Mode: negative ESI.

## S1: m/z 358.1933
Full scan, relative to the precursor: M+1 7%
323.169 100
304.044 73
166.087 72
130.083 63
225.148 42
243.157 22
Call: Ion formula C16H28N3O6-; adduct and structure open. This scan alone may not settle the call. It comes off at 5.0 min. CE 30.

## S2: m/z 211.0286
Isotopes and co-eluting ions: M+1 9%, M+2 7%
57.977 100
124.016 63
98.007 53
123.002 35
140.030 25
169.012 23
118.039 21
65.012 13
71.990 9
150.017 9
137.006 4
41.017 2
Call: Likely formula C7H8N4O2S ([M-H]-, ion C7H7N4O2S-). Confidence 0.85. It comes off at 5.0 min. CE 30.
Peak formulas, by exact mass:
- m/z 140.030 C5H6N3S-
- m/z 124.016 C4H2N3O2-
- m/z 123.002 C5H3N2S-
- m/z 98.007 C4H4NS-
- m/z 71.990 C2H2NS-
- m/z 57.977 CNS-

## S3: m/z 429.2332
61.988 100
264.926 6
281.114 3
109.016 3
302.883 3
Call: No formula scored well. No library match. The spectrum may be mixed. It comes off at 5.1 min. CE 30.

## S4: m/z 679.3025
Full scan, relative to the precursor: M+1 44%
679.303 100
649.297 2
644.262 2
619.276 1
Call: Likely formula C40H44N2O8 ([M-H]-, ion C40H43N2O8-). This scan alone may not settle the call. Confidence 0.72. It comes off at 5.1 min. CE 30.
Candidates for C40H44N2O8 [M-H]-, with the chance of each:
- O=C1CCC2(O)C3Cc4cc(-c5cc6c7c(c5O)OC5C(=O)CCC8(O)C(C6)N(CC6CC6)CCC758)c(O)c5c4C2(CCN3CC2CC2)C1O5 (36%)
- none of these (64%)
Peak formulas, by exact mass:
- m/z 679.303 precursor
- m/z 649.297 C39H41N2O7-
- m/z 644.262 C40H38NO7-
- m/z 619.276 C38H39N2O6-

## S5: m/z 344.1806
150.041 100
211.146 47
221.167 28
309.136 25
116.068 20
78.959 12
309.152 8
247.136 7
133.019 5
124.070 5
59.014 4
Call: Likely formula C15H27N3O6 ([M-H]-, ion C15H26N3O6-). This scan alone may not settle the call. Confidence 0.90. It comes off at 5.1 min. CE 30.
Candidates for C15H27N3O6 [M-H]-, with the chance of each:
- Asp-Val-Leu, CC(C)CC(NC(=O)C(NC(=O)C(N)CC(=O)O)C(C)C)C(=O)O (9%)
- Asp-Val-Ile, CCC(C)C(NC(=O)C(NC(=O)C(N)CC(=O)O)C(C)C)C(=O)O (6%)
- none of these (85%)
Peak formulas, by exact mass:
- m/z 221.167 C13H21N2O-
- m/z 211.146 C11H19N2O2-
- m/z 150.041 C4H8NO5-

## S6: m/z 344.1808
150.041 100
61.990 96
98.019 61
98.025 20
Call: Ion formula C15H26N3O6-; adduct and structure open. This scan alone may not settle the call. Confidence 0.97. It comes off at 5.2 min. CE 30.
Peak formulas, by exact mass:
- m/z 150.041 C4H8NO5-
- m/z 98.025 C4H4NO2-

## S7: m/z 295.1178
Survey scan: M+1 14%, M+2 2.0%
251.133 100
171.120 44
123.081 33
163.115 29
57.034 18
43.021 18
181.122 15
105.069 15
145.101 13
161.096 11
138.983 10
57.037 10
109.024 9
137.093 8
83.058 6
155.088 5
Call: Ion formula probably C15H19O6-. This scan alone may not settle the call. Some main peaks are unassigned, so the spectrum may be mixed. It comes off at 5.2 min. CE 30.

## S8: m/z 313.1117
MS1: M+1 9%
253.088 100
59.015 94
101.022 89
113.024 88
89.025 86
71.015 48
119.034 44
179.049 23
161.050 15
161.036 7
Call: Likely formula C9H18O8 ([M+CH3COO]-, ion C11H21O10-). Confidence 0.98. It comes off at 5.2 min. CE 30.
Candidates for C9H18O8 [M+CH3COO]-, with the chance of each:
- OCC(O)COC1OC(CO)C(O)C(O)C1O (27%)
- 2-(alpha-galactosyl)glycerol, OCC(CO)OC1OC(CO)C(O)C(O)C1O (12%)
- 3-(2,3-dihydroxypropoxy)-6-(hydroxymethyl)oxane-2,4,5-triol, OCC(O)COC1C(O)OC(CO)C(O)C1O (7%)
- 6-(2,3-dihydroxypropoxymethyl)oxane-2,3,4,5-tetrol, OCC(O)COCC1OC(O)C(O)C(O)C1O (4%)
- CC(O)(CO)OC1OC(CO)C(O)C(O)C1O (3%)
- none of these (47%)
Peak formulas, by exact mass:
- m/z 119.034 C4H7O4-
- m/z 113.024 C5H5O3-
- m/z 89.025 C3H5O3-
- m/z 71.015 C3H3O2-
- m/z 59.015 C2H3O2-

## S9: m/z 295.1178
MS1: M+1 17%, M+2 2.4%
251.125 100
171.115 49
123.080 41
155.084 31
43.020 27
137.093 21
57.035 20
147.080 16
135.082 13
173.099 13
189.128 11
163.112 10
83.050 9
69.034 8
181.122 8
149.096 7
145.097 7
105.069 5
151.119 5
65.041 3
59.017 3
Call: Likely formula C15H20O6 ([M-H]-, ion C15H19O6-). It comes off at 5.2 min. CE 30.

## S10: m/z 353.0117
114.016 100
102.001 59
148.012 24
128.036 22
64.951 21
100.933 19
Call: Likely formula C10H14N2O8S2 ([M-H]-, ion C10H13N2O8S2-). Class: Carboxylic acids and derivatives. Confidence 0.87. It comes off at 5.2 min. CE 30.
Peak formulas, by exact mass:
- m/z 128.036 C5H6NO3-
- m/z 102.001 C3H4NOS-
- m/z 64.951 HS2-

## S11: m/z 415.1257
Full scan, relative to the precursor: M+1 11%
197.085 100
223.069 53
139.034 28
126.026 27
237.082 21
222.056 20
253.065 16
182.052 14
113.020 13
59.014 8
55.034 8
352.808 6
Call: Small ions: 59.014 C2H3O2-. Ranked ion formulas (unconfirmed): C19H19N4O7-, score 0.16. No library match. It comes off at 5.2 min. CE 30.

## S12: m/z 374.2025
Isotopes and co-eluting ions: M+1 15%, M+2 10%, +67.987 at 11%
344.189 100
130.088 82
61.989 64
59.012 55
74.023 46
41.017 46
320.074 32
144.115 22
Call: Neutral losses: CH2O to 344.189. Small ions: 74.023 C2H4NO2-, 59.012 C2H3O2-. Often a marker: 74.023 (glycinate); isomers are possible. Ranked ion formulas (unconfirmed): C14H32NO10-, score 0.32. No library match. It comes off at 5.3 min. CE 30.

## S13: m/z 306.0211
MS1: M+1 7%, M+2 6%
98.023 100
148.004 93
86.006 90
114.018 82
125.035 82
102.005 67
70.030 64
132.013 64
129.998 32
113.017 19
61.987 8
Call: Ion formula probably C9H12N3O5S2-. Confidence 0.51. It comes off at 5.3 min. CE 30.
Peak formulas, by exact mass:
- m/z 132.013 C4H6NO2S-
- m/z 129.998 C4H4NO2S-
- m/z 125.035 C5H5N2O2-
- m/z 114.018 C4H4NO3-
- m/z 113.017 C4H5N2S-
- m/z 98.023 C4H4NO2-
- m/z 86.006 C3H4NS-
- m/z 70.030 C3H4NO-

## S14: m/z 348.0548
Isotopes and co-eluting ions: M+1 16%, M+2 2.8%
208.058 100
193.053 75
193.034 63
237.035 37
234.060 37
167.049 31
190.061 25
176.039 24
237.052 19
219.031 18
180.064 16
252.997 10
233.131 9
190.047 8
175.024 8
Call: Ranked ion formulas (unconfirmed): C16H14NO6S-, score 0.50. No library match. It comes off at 5.3 min. CE 30.

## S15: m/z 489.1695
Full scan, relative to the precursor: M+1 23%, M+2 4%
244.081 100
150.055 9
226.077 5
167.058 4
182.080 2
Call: The ion at 244.081 would be the monomer if this is a proton-bound dimer. Ranked ion formulas (unconfirmed): C20H29N2O12-, score 0.22; C24H29N2O7S-, score 0.10. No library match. It comes off at 5.3 min. CE 30.

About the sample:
Species named by the depositors: Galaxea fascicularis, Clavularia inflata
Acquired on: ABI Sciex 6600 TripleTOF
Preparation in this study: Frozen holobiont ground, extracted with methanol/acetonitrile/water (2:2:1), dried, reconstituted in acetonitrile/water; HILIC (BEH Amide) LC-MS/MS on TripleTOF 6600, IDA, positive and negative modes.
Time: 72 h
Treatment: control (27 °C)
Material: whole coral holobiont
Method: HILIC, negative mode
Title: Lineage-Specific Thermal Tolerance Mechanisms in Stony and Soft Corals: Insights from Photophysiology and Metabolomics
